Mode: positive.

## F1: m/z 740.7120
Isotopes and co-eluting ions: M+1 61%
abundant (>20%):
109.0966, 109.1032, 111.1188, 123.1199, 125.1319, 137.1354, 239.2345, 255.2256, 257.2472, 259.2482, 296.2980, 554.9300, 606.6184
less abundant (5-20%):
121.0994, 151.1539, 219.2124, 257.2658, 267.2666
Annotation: Best ion formula, uncertain: C46H94NO5+. Much of the strong signal is not assigned to this ion. Eluted at 561 s. CE 20.

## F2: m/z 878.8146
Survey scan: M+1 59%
abundant (>20%):
577.5182 [C37H69O4+], 578.5054, 578.5280, 579.5278, 580.5417, 605.5472, 606.5493
less abundant (5-20%):
109.1032, 121.1015, 123.1131, 135.1157, 161.1339 [C12H17+], 163.1502, 189.1640 [C14H21+], 268.2235, 600.8289, 607.5651 [C39H75O4+], 878.8066
Annotation: Composition C55H108NO6+; not identified further. Likely class: Glycerolipids. Confidence 1.00. Eluted at 566 s. CE 20.

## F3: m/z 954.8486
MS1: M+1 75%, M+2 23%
abundant (>20%):
597.4868 [C39H65O4+], 598.4974 [C39H66O4+•], 657.5834 [C43H77O4+], 659.5948, 937.8175, 954.8611 [precursor]
less abundant (5-20%):
261.2255, 598.4424, 625.5135, 627.5331 [C41H71O4+], 629.5173 [C40H69O5+], 629.5624, 658.5947 [C43H78O4+•], 660.5859, 660.6165 [C39H82NO6+], 937.8530 [C61H111NO5+•], 938.8005, 939.8447
Annotation: Composition C61H112NO6+; not identified further. Likely class: Glycerolipids. Confidence 0.96. Eluted at 564 s. CE 20.

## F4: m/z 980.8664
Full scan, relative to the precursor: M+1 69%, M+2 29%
abundant (>20%):
597.4799 [C38H63NO4+•], 597.5042, 683.5900 [C44H77NO4+•], 685.5789 [C44H77O5+], 685.6087, 685.6396, 686.6296 [C41H84NO6+], 963.8319, 980.8664 [precursor]
less abundant (5-20%):
141.0667, 223.1542 [C10H23O5+], 262.2302 [C18H30O+•], 317.2399, 423.3741, 625.5171, 683.6315, 964.8195, 964.8601
Annotation: Composition C63H114NO6+; not identified further. Confidence 0.96. Eluted at 566 s. CE 20.

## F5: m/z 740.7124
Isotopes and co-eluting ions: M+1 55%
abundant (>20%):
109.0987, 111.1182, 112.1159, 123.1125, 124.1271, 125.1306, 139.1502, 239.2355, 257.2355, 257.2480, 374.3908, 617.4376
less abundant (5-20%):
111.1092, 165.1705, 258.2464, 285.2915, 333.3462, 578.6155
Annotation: Best ion formula, uncertain: C46H94NO5+. Much of the strong signal is not assigned to this ion. Eluted at 561 s. CE 20.

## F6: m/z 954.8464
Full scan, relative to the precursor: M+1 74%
abundant (>20%):
599.4927 [C38H65NO4+•], 627.5323, 628.5302 [C40H70NO4+], 629.5593, 657.5615, 659.5940, 660.5974, 937.8218 [C61H109O6+ (loss of NH3)], 954.8469 [precursor]
less abundant (5-20%):
261.2218 [C18H29O+], 600.5042 [C38H66NO4+], 625.5312, 629.5251, 655.5617, 657.5957, 658.5800 [C42H76NO4+], 659.6152, 661.6181 [C43H81O4+]
Annotation: Best ion formula, uncertain: C61H112NO6+. Likely class: Glycerolipids. Confidence 0.89. Eluted at 560 s. CE 20.

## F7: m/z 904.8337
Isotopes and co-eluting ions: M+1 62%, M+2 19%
abundant (>20%):
575.5020 [C37H67O4+], 577.5217 [C37H69O4+], 603.5327, 605.5513 [C39H73O4+], 606.5499 [C38H72NO4+], 607.5632, 631.5667 [C41H75O4+], 632.5706, 904.8242
less abundant (5-20%):
265.2556, 576.4963, 578.5055, 578.5353, 604.5347, 606.5906, 608.5820
low abundance (<5%):
109.1004, 137.1328 [C10H17+]
Annotation: Best ion formula, uncertain: C57H110NO6+. A better scan would help confirm this. Confidence 0.81. Eluted at 570 s. CE 20.

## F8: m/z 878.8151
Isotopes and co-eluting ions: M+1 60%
abundant (>20%):
577.5187 [C37H69O4+], 578.5267, 579.5352 [C37H71O4+], 605.5453, 606.5609
less abundant (5-20%):
109.1028, 121.0981, 123.1171 [C9H15+], 135.1170, 137.1364, 163.1466, 175.1415, 217.1934, 580.5327 [C36H70NO4+], 606.5360, 878.8187 [precursor]
low abundance (<5%):
177.1695, 371.2995
Annotation: Composition C55H108NO6+; not identified further. Confidence 0.98. Eluted at 567 s. CE 20.

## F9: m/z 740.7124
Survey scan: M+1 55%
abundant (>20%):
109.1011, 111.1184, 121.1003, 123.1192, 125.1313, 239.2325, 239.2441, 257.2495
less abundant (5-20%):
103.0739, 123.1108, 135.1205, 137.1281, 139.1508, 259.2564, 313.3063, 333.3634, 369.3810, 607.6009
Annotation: Best ion formula, uncertain: C46H94NO5+. Eluted at 561 s. CE 20.

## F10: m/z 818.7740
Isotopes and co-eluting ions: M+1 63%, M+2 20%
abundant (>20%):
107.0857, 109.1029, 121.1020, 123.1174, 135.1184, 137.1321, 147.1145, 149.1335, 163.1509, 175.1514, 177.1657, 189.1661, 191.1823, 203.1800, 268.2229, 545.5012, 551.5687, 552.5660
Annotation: Fragments with one fitting formula: 149.1335 C11H17+, 123.1174 C9H15+, 107.0857 C8H11+. No formula scored well. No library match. Eluted at 570 s. CE 20.

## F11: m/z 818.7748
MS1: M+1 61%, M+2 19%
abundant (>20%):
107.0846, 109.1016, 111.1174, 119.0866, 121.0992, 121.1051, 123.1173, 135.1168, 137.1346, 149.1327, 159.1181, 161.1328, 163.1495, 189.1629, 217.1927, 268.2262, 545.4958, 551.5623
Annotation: Fragments with one fitting formula: 163.1495 C12H19+, 161.1328 C12H17+, 159.1181 C12H15+, 149.1327 C11H17+, 123.1173 C9H15+, 119.0866 C9H11+, 111.1174 C8H15+, 109.1016 C8H13+. No formula scored well. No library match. Eluted at 568 s. CE 20.

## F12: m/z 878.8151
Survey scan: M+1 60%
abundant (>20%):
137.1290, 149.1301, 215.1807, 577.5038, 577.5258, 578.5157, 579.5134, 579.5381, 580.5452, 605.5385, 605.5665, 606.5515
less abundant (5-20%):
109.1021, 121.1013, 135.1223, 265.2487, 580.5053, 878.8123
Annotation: Composition C55H108NO6+; not identified further. Eluted at 567 s. CE 20.

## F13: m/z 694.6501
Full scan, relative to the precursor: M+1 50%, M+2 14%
abundant (>20%):
397.3825 [C29H49+], 398.3910 [C29H50+•]
less abundant (5-20%):
109.1034, 147.1191, 161.1403, 175.1483 [C13H19+]
low abundance (<5%):
189.1633 [C14H21+], 399.3857
Annotation: [M+NH4]+ of C47H80O2; probably SE 29:1/18:2, CCCCCC=CCC=CCCCCCCCC(=O)OC1CCC2(C)C(=CCC3C2CCC2(C)C(C(C)CCC(CC)C(C)C)CCC32)C1 or a near isomer. Likely class: Steroids and steroid derivatives. Confidence 0.83. Eluted at 570 s. CE 20.
Possible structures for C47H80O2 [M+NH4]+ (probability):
- SE 29:1/18:2, CCCCCC=CCC=CCCCCCCCC(=O)OC1CCC2(C)C(=CCC3C2CCC2(C)C(C(C)CCC(CC)C(C)C)CCC32)C1 (49%)
- none of these (51%)

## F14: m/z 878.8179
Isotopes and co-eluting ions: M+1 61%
abundant (>20%):
577.5209 [C37H69O4+], 578.5211, 579.5164, 579.5366 [C37H71O4+], 580.5416, 605.5472, 606.5473 [C38H72NO4+]
less abundant (5-20%):
109.0981, 121.0991, 133.1008 [C10H13+], 189.1660, 191.1832, 580.5074, 613.5634, 878.8257 [precursor]
low abundance (<5%):
109.1041, 135.1169, 136.1226
Annotation: Composition C55H108NO6+; not identified further. Confidence 1.00. Eluted at 564 s. CE 20.

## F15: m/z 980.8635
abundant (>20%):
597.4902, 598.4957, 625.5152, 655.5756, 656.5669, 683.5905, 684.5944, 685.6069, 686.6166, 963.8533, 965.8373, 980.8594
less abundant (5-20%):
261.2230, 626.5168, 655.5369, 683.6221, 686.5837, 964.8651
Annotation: No formula scored well. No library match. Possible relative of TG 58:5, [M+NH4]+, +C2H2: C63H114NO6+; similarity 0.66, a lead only. Eluted at 563 s. CE 20.

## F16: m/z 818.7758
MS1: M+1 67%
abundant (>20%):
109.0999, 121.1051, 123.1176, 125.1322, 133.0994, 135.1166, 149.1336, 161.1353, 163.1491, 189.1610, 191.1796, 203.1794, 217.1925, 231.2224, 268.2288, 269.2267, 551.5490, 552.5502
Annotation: Fragments with one fitting formula: 163.1491 C12H19+, 149.1336 C11H17+, 125.1322 C9H17+, 123.1176 C9H15+. No formula scored well. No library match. Eluted at 567 s. CE 20.

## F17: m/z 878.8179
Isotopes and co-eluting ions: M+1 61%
abundant (>20%):
577.5187 [C37H69O4+], 578.5262, 579.5280, 580.5338, 605.5350, 605.5651, 606.5561, 878.8112 [precursor]
less abundant (5-20%):
109.1000, 126.1195, 137.1308, 163.1483 [C12H19+], 217.1912, 239.2359, 267.2660, 503.4560, 580.5626, 607.5624
Annotation: Composition C55H108NO6+; not identified further. A better scan would help confirm this. Confidence 0.96. Eluted at 564 s. CE 20.

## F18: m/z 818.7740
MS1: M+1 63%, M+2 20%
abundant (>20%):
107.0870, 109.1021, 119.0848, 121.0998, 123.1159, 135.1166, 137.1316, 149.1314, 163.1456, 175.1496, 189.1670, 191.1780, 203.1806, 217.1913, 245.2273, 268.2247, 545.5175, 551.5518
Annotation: Fragments with one fitting formula: 109.1021 C8H13+, 107.0870 C8H11+. No formula scored well. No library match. Eluted at 570 s. CE 20.

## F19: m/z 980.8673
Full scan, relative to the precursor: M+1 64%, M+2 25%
abundant (>20%):
597.4858, 625.5181 [C41H69O4+], 655.5714 [C43H75O4+], 683.6053, 685.6055 [C44H79NO4+•], 686.6107, 693.7408, 963.8170, 964.8412 [C62H110NO6+ (loss of CH4)], 980.8636 [precursor]
less abundant (5-20%):
123.1176 [C9H15+], 598.4821 [C38H64NO4+], 626.5204 [C40H68NO4+], 653.5465, 655.5446, 656.5697, 657.5762 [C42H75NO4+•], 964.6604
Annotation: Best ion formula, uncertain: C63H114NO6+. Confidence 0.84. Eluted at 563 s. CE 20.

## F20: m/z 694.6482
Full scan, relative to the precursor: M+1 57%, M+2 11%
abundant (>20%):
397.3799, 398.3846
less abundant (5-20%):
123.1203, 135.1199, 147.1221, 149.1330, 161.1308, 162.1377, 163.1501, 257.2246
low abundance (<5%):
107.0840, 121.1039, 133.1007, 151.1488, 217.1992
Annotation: Composition C47H84NO2+; not identified further. Eluted at 568 s. CE 20.

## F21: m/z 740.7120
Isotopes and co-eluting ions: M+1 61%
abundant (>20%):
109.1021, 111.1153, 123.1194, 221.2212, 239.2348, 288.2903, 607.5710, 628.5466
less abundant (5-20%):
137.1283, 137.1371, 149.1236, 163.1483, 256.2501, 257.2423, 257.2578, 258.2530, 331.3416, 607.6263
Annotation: Best ion formula, uncertain: C46H94NO5+. A better scan would help confirm this. Much of the strong signal is not assigned to this ion. Eluted at 562 s. CE 20.

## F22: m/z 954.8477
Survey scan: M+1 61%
abundant (>20%):
261.2204, 597.4858, 599.5002, 625.5234 [C41H69O4+], 627.5375 [C41H71O4+], 629.5422 [C40H71NO4+•], 657.5833 [C43H77O4+], 658.5867, 659.5709, 659.6069, 660.5923 [C42H78NO4+], 954.8510 [precursor]
less abundant (5-20%):
598.4976 [C39H66O4+•], 628.5389, 631.5550 [C40H73NO4+•], 632.5716, 661.6165 [C43H81O4+], 937.8409
Annotation: Composition C61H112NO6+; not identified further. Confidence 0.97. Eluted at 562 s. CE 20.

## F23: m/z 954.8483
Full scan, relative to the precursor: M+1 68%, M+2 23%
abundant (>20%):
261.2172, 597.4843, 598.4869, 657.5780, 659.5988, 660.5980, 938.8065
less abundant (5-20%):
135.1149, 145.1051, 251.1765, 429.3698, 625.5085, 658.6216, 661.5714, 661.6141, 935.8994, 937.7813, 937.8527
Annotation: Composition C61H112NO6+; not identified further. A better scan would help confirm this. Eluted at 568 s. CE 20.

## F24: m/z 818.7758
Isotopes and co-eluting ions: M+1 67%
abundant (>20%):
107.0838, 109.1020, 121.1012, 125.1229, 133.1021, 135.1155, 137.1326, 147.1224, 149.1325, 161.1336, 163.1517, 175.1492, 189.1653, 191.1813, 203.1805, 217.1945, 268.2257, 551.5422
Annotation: Fragments with one fitting formula: 161.1336 C12H17+, 149.1325 C11H17+, 137.1326 C10H17+, 133.1021 C10H13+, 109.1020 C8H13+. No formula scored well. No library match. Eluted at 567 s. CE 20.

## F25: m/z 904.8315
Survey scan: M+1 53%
abundant (>20%):
577.5153, 578.5174, 605.5439 [C38H71NO4+•], 606.5467, 631.5635, 632.5660 [C40H74NO4+], 904.8190
less abundant (5-20%):
121.1041, 293.2803, 339.2787, 579.5248, 603.5373 [C39H71O4+], 604.5469 [C39H72O4+•], 606.5782, 607.5330 [C38H71O5+], 607.5635, 633.5839 [C41H77O4+]
low abundance (<5%):
265.2557
Annotation: Composition C57H110NO6+; not identified further. Confidence 1.00. Eluted at 564 s. CE 20.

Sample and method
Listed for the study as a whole: Arabidopsis thaliana, Oryza sativa, Solanum melongena, blank sample
Mass spectrometer: Waters XEVO-G2QTOF
Study: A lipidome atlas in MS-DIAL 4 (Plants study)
